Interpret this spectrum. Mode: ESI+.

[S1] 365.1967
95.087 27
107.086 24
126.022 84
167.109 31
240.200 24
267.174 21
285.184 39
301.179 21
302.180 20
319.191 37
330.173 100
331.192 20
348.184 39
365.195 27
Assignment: Reads as calcium adduct ion (CaC17H31N3O3+). RT = 218 s

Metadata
Sample origin: Mus musculus
MS platform: Q-Exactive
Preparation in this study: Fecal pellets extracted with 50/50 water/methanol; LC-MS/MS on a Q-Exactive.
Sample metadata: time: collection 16; latitude and longitude as deposited: 32.84 N, 117.26 W; dose: 8 weeks; extract: 50/50 water/methanol; genotype: LDLR knockout; material: feces; setting: In chamber; treatment: intermittent hypoxia (IHH); cage: 1; medium: high-fat diet
Title: Mouse Fecal Metabolites
